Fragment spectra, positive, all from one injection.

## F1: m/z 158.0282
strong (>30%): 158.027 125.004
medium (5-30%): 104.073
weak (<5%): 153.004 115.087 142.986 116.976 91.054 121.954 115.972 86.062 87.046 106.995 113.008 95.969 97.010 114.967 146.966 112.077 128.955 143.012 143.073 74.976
Not annotated. RT 0.8 min.

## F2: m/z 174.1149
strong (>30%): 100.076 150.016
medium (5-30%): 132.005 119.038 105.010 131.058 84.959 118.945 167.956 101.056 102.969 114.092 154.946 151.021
Low-mass fragments fit 114.092 C6H12NO+. RT 1.5 min.

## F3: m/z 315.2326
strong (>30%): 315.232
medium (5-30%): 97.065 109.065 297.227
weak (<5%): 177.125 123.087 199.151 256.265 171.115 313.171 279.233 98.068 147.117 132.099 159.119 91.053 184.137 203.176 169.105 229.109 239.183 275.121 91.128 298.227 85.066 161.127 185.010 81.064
[M+H]+ of C21H30O2; a weak lead is progesterone, CC(=O)C1CCC2C3CCC4=CC(=O)CCC4(C)C3CCC12C or something close to it. Class: Steroids and steroid derivatives. Estimated probability 0.56. RT 5.5 min.
Assigned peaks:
- 85.066 = C5H9O+
- 97.065 = C6H9O+
- 109.065 = C7H9O+
- 147.117 = C11H15+
- 315.232 = C21H31O2+ (precursor)
Structure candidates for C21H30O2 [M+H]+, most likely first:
- progesterone, CC(=O)C1CCC2C3CCC4=CC(=O)CCC4(C)C3CCC12C: 0.26
- CC1C=CC2C3CCC4=CC(=O)CCC4(C)C3CCC2(C)C1O: 0.06
- C=COC1CCC2C3CCC4=CC(=O)CCC4(C)C3CCC12C: 0.05
- Vinyltestosterone, C=CC1(O)CCC2C3CCC4=CC(=O)CCC4(C)C3CCC21C: 0.04
- other: 0.59

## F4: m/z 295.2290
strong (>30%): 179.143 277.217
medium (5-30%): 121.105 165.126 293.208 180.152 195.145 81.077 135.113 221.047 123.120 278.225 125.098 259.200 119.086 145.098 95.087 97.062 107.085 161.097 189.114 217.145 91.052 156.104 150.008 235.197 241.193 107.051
Mass differences fit H2O to 277.217. Low-mass fragments fit 119.086 C9H11+. RT 6.0 min.

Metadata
Species: Homo sapiens
Mass spectrometer: maXis impact HD
Extract: 90% ethanol-water
Method: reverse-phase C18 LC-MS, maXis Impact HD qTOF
Material: stool (fecal swab)
Study: American Gut Phase 1 - Metabolomics
Keywords: human, stool, fecal, metabolome
